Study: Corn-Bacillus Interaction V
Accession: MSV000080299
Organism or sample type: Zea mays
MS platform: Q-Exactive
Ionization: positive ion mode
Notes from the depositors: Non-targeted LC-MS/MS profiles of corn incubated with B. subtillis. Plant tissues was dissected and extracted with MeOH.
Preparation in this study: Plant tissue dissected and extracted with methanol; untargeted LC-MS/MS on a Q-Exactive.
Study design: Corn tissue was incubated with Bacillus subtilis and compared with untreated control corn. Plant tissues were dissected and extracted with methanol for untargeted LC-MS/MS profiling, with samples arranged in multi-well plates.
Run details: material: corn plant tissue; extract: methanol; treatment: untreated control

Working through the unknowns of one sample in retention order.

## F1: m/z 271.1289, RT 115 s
103.0241   63
110.0613   48
122.0617   46
123.0450   29
123.1185   61
132.0458   41
138.0551   309 "C7H8NO2+"
150.0571   46
166.0501   1000 "C8H8NO3+"
167.0534   86
171.1257   89
194.0449   162 "C9H8NO4+"
195.0509   22
202.1107   53
218.0840   30
226.0713   133 "C10H12NO5+"
254.1411   32
266.9124   29
Result: Tentative composition C12H19N2O5+.
Ranked candidates for C12H15NO5 [M+NH4]+: CCOC1Oc2cc(OC)ccc2N(OC)C1=O (in silico), p=11%; not listed, p=89%

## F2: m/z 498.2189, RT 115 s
83.0495   52 "C5H7O+"
111.0443   114 "C6H7O2+"
139.0408   35
140.0686   97
153.0548   94 "C8H9O3+"
157.0498   231 "C7H9O4+"
171.0452   32
171.0654   1000 "C8H11O4+"
172.0687   102
248.0705   30
250.0729   26
447.3550   30
Result: C20H36NO13+; most likely C20H32O13 as [M+NH4]+. No structure assigned.

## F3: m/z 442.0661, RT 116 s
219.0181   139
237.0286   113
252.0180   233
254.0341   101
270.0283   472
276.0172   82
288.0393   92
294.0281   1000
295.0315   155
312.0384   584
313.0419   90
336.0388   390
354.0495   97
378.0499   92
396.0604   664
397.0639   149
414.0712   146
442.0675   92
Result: Precursor loses CO to 414.0712, CH2O2 to 396.0604.

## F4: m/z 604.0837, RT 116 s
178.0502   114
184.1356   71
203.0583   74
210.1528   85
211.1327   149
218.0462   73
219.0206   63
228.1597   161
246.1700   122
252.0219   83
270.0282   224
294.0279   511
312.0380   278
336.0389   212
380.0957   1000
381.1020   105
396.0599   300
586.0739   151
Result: Precursor loses H2O to 586.0739. Candidate ion formulas, none certain: C19H28NO17P2+, score 0.34; C24H24NNaO14P+, score 0.21.

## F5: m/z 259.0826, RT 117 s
98.9754   110
116.9861   54
134.9980   17
150.0571   39
158.9967   202
160.0021   17
177.0071   125
178.0500   478 "C9H8NO3+"
179.0561   37
188.0820   143 "C10H10N3O+"
189.0878   20
208.0412   32
214.0627   12
216.0808   20
219.0496   10
232.0717   148 "C11H10N3O3+"
233.0783   22
259.0825   1000 "C12H11N4O3+ precursor"
Result: C12H11N4O3+; most likely C12H10N4O3 as [M+H]+. No structure assigned. Class: Pteridines and derivatives. This scan alone may not settle the call.
Ranked candidates for C12H10N4O3 [M+H]+: 8-methoxy-7-methyl-1H-benzo[g]pteridine-2,4-dione, COc1cc2nc3[nH]c(=O)[nH]c(=O)c3nc2cc1C, p=9%; 11-hydroxylumichrome, Cc1cc2nc3[nH]c(=O)[nH]c(=O)c3nc2cc1CO, p=6%; not listed, p=85%

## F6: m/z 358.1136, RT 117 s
150.0551   207 "C8H8NO2+"
151.0586   21
178.0500   1000 "C9H8NO3+"
179.0534   117
196.0605   71 "C9H10NO4+"
Result: [M+H]+ of C15H19NO9; probably HMBOA + O-Hex, COc1ccc2c(c1)OC(OC1OC(CO)C(O)C(O)C1O)C(=O)N2 or a near isomer.
Ranked candidates for C15H19NO9 [M+H]+: HMBOA + O-Hex, COc1ccc2c(c1)OC(OC1OC(CO)C(O)C(O)C1O)C(=O)N2, p=75%; COc1ccc2c(c1)OC(C1OC(CO)C(O)C(O)C1O)C(=O)N2O, p=3%; not listed, p=22%

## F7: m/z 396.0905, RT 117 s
97.0261   21
113.0211   21
161.0449   31
169.0472   37
185.0422   1000 "C6H10NaO5+"
186.0457   84
203.0526   177 "C6H12NaO6+"
216.0273   25
231.0477   417 "C7H12NaO7+"
232.0513   40
379.0878   48
396.0906   121 "C15H19NNaO10+ precursor"
Result: [M+Na]+ of C15H19NO10; probably DIMBOA + O-Hex, COc1ccc2c(c1)OC(OC1OC(CO)C(O)C(O)C1O)C(=O)N2O or a near isomer.
Ranked candidates for C15H19NO10 [M+Na]+: DIMBOA + O-Hex, COc1ccc2c(c1)OC(OC1OC(CO)C(O)C(O)C1O)C(=O)N2O, p=86%; not listed, p=14%

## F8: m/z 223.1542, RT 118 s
89.0598   36
103.0754   1000 "C5H11O2+"
104.0788   65
110.0363   55
123.0441   64
125.0473   31
125.0599   62 "C7H9O2+"
136.0394   56
137.0473   198
147.1017   46 "C7H15O3+"
153.0422   49
153.0549   41
164.0343   63
166.0137   101
179.0578   255
180.0293   67
181.0370   84
196.0606   359
Result: [M+H]+ of C10H22O5; probably Tetraglyme, COCCOCCOCCOCCOC or a near isomer.
Ranked candidates for C10H22O5 [M+H]+: Tetraglyme, COCCOCCOCCOCCOC, p=49%; not listed, p=51%

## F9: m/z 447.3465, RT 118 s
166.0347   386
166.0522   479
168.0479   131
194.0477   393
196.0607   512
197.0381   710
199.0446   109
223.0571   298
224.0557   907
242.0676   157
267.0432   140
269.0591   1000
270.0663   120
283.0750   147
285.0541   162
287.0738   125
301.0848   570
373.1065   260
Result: Tentative composition C28H47O4+. This scan alone may not settle the call. Some main peaks are unassigned, so the spectrum may be mixed.

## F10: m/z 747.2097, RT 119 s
95.0492   30
110.0601   49 "C6H8NO+"
122.0601   27
123.0441   39
138.0550   42 "C7H8NO2+"
166.0500   911 "C8H8NO3+"
167.0535   84
194.0449   1000 "C9H8NO4+"
195.0484   107
212.0555   339 "C9H10NO5+"
213.0588   36
Result: Tentative composition C30H39N2O20+. Class: Organooxygen compounds.
Ranked candidates for C15H19NO10 [2M+H]+: DIMBOA + O-Hex, COc1ccc2c(c1)OC(OC1OC(CO)C(O)C(O)C1O)C(=O)N2O, p=30%; not listed, p=70%

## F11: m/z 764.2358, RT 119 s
85.0286   48 "C4H5O2+"
95.0492   21
110.0601   35
122.0601   23
123.0441   32
138.0550   47 "C7H8NO2+"
166.0500   907 "C8H8NO3+"
167.0534   74
194.0449   1000 "C9H8NO4+"
195.0484   105
212.0555   642 "C9H10NO5+"
213.0588   72
294.0280   24
Result: Tentative composition C30H42N3O20+. Another ion of the same compound would help confirm this.

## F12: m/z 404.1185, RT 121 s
110.0364   23
123.0441   36
125.0598   36
136.0394   28
137.0473   132 "C7H7NO2+•"
153.0422   24
153.0548   97 "C8H9O3+"
164.0343   33
166.0136   37
168.0657   35
179.0578   53
180.0293   29
181.0370   203 "C8H7NO4+•"
196.0605   778 "C9H10NO4+"
197.0639   88
224.0556   1000 "C10H10NO5+"
225.0593   151
242.0658   39
Result: Tentatively COc1ccc2c(c1OC)OC(OC1OC(CO)C(O)C(O)C1O)C(=O)N2O or a related isomer (C16H21NO11, [M+H]+). Class: Organooxygen compounds.
Ranked candidates for C16H21NO11 [M+H]+: COc1ccc2c(c1OC)OC(OC1OC(CO)C(O)C(O)C1O)C(=O)N2O, p=58%; COc1cc2c(cc1OC)N(O)C(=O)C(OC1OC(CO)C(O)C(O)C1O)O2 (in silico), p=3%; not listed, p=39%

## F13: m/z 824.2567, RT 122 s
137.0473   31
153.0546   48 "C8H9O3+"
181.0370   102 "C8H7NO4+•"
196.0605   619 "C9H10NO4+"
197.0639   63
224.0556   1000 "C10H10NO5+"
225.0594   131
242.0660   521 "C10H12NO6+"
243.0692   65
447.3461   20
Result: Tentative composition C32H46N3O22+. Another ion of the same compound would help confirm this.

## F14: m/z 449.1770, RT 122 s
137.0489   38
140.0721   45
153.0569   56
166.0503   68 "C8H8NO3+"
181.0370   128 "C8H7NO4+•"
194.0478   49
196.0606   651 "C9H10NO4+"
197.0642   69
198.0786   49
224.0556   1000 "C10H10NO5+"
225.0592   184
242.0660   248 "C10H12NO6+"
243.0726   46 "C7H15O9+"
287.0591   46
287.1487   32
447.3554   40
Result: C18H29N2O11+; most likely C18H25NO11 as [M+NH4]+. No structure assigned.

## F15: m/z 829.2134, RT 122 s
166.0500   24
185.0422   628 "C6H10NaO5+"
186.0457   41
191.0553   124 "C7H11O6+"
203.0526   135 "C6H12NaO6+"
218.0424   29
231.0477   358 "C7H12NaO7+"
232.0509   27
246.0371   25
266.9817   24
267.9900   22
291.9897   23
409.0970   34
426.1010   1000 "C16H21NNaO11+"
427.1040   201
427.9917   22
428.1042   25
Result: Tentative composition C32H42N2NaO22+. Class: Organooxygen compounds.

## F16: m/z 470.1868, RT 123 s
83.0493   57 "C5H7O+"
111.0442   145 "C6H7O2+"
139.0390   32
153.0547   118 "C8H9O3+"
157.0497   273 "C7H9O4+"
157.0881   38
158.0531   30
171.0653   1000 "C8H11O4+"
172.0686   96
185.0810   24
220.0617   42 "C11H10NO4+"
251.9845   28
292.9979   23
293.9963   21
294.0334   20
447.3479   25
Result: C18H32NO13+; most likely C18H28O13 as [M+NH4]+. No structure assigned.

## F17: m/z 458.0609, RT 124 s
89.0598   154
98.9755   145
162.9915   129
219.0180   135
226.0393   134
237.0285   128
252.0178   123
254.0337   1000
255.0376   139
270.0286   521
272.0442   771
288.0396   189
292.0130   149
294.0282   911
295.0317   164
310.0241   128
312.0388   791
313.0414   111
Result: Small ions: 89.0598 C4H9O2+. Candidate ion formulas, none certain: C14H22NO12P2+, score 0.08.

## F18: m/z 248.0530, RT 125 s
81.0337   282 "C5H5O+"
84.9599   749
85.0286   749 "C4H5O2+"
87.0078   214 "C3H3O3+"
97.0285   532 "C5H5O2+"
98.9763   167
99.0440   267 "C5H7O2+"
102.9713   151
109.0285   264 "C6H5O2+"
124.0871   405
127.0391   504 "C6H7O3+"
136.1121   372
160.0371   295 "C7H7NNaO2+"
178.0496   172 "C9H8NO3+"
186.1489   274
194.0474   161
240.0177   196
248.0529   1000 "C10H11NNaO5+ precursor"
Result: C10H11NNaO5+; most likely C10H11NO5 as [M+Na]+. No structure assigned. This scan alone may not settle the call.

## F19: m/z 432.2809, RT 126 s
87.0441   55 "C4H7O2+"
89.0598   1000 "C4H9O2+ (piece *CCOCCO)"
90.0631   46
117.0912   47 "C6H13O2+"
131.0707   22
133.0860   672 "C6H13O3+ (piece *CCOCCOCCO)"
134.0893   50
166.0503   23
177.1123   191 "C8H17O4+ (piece *CCOCCOCCOCCO)"
194.0450   111
236.0554   51
251.1846   33
252.1889   34
253.1897   20
271.1514   132
371.2269   21
415.2542   163 "C18H39O10+"
416.2553   41
Result: Likely Nonaethylene glycol, OCCOCCOCCOCCOCCOCCOCCOCCOCCO (C18H38O10, [M+NH4]+). Class: Organooxygen compounds.
Ranked candidates for C18H38O10 [M+NH4]+: Nonaethylene glycol, OCCOCCOCCOCCOCCOCCOCCOCCOCCO, p=86%; not listed, p=14%

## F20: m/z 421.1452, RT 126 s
85.0286   28
137.0474   63
153.0546   61 "C8H9O3+"
168.0657   20
179.0583   23
181.0370   148 "C8H7NO4+•"
194.0449   28
196.0606   656 "C9H10NO4+"
197.0640   72
205.1340   27
224.0556   1000 "C10H10NO5+"
225.0594   154
231.1497   53 "C14H19N2O+"
232.1529   21
242.0661   179 "C10H12NO6+"
243.0692   29
388.2232   47
389.2270   30
Result: [M+NH4]+ of C16H21NO11; probably COc1ccc2c(c1OC)OC(OC1OC(CO)C(O)C(O)C1O)C(=O)N2O or a near isomer.
Ranked candidates for C16H21NO11 [M+NH4]+: COc1ccc2c(c1OC)OC(OC1OC(CO)C(O)C(O)C1O)C(=O)N2O, p=72%; not listed, p=28%

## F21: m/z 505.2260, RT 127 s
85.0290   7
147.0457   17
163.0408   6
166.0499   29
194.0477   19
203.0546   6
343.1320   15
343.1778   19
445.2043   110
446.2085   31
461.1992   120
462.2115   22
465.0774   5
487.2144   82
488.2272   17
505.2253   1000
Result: Precursor loses H2O to 487.2144, C2H4O2 to 445.2043. Small ions: 85.0290 C4H5O2+.

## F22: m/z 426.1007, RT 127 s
84.9600   144
115.0753   150 "C6H11O2+"
125.0965   97 "C8H13O+"
185.0422   1000 "C6H10NaO5+"
186.0487   73
191.0553   228 "C7H11O6+"
196.0458   93 "C5H10NO7+"
203.0525   230 "C6H12NaO6+"
215.0565   69
231.0479   469 "C7H12NaO7+"
240.0223   89
242.0531   121
252.0375   95
258.0284   106
262.0258   94
265.1084   75 "C14H17O5+"
280.0396   90
426.1008   274 "C16H21NNaO11+ precursor"
Result: C16H21NNaO11+; most likely C16H21NO11 as [M+Na]+. No structure assigned. Class: Organooxygen compounds. This scan alone may not settle the call.
Ranked candidates for C16H21NO11 [M+Na]+: COc1ccc2c(c1OC)OC(OC1OC(CO)C(O)C(O)C1O)C(=O)N2O, p=38%; COc1ccc2c(c1)OC(O)(C1(O)C(O)OC(CO)C(O)C1O)C(=O)N2OC, p=4%; COc1cc2c(cc1OC)N(O)C(=O)C(OC1OC(CO)C(O)C(O)C1O)O2 (in silico), p=3%; COc1c(CO)ccc2c1OC(OC1OC(CO)C(O)C(O)C1O)C(=O)N2O, p=3%; not listed, p=52%

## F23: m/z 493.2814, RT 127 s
98.0965   112 "C6H12N+"
100.0759   57 "C5H10NO+"
112.1121   68 "C7H14N+"
119.0492   129 "C8H7O+"
120.0575   70 "C8H8O+•"
129.1387   44 "C7H17N2+"
155.1179   244 "C8H15N2O+"
212.1760   51 "C11H22N3O+"
214.1915   52 "C11H24N3O+"
229.2026   137 "C11H25N4O+"
251.0700   155 "C16H11O3+"
265.0859   391 "C17H13O3+"
266.0891   84
322.1496   50
419.1977   46 "C25H27N2O4+"
450.2379   53 "C26H32N3O4+"
464.2547   90 "C27H34N3O4+"
493.2814   1000 "C28H37N4O4+ precursor"
Result: Tentatively O=C1C2c3cc(ccc3OC2c2ccc(O)cc2)C2CC(O)=NCCCN1CCCCNCCCN2 or a related isomer (C28H36N4O4, [M+H]+).
Ranked candidates for C28H36N4O4 [M+H]+: O=C1C2c3cc(ccc3OC2c2ccc(O)cc2)C2CC(O)=NCCCN1CCCCNCCCN2, p=35%; O=C1CC2NCCCNCCCCN(CCCN1)C(=O)C=Cc1ccc(O)c(c1)Oc1ccc2cc1, p=12%; O=C1CC2NCCCNCCCCN(CCCN1)C(=O)C1c3c(cccc32)OC1c1ccc(O)cc1, p=11%; O=C1CC2NCCCCNCCCN(CCCN1)C(=O)C1c3cc2ccc3OC1c1ccc(O)cc1, p=6%; not listed, p=36%

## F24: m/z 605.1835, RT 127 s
84.9599   144
226.0390   79
254.0376   454
270.0284   222
272.0438   353
278.0562   58
280.0134   87
282.0291   85
288.0385   71
292.0140   69
294.0280   318
296.0610   153
310.0278   65
312.0390   216
380.0952   88
443.1316   1000 "C21H24NaO9+"
444.1354   261
605.1854   224 "C27H34NaO14+ precursor"
Result: C27H34NaO14+; most likely C27H34O14 as [M+Na]+. No structure assigned.

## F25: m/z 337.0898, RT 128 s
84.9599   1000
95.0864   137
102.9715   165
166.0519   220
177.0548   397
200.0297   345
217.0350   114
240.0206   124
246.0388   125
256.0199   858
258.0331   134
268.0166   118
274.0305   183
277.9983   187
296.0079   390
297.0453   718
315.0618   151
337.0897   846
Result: C14H18NaO8+; most likely C14H18O8 as [M+Na]+. No structure assigned.
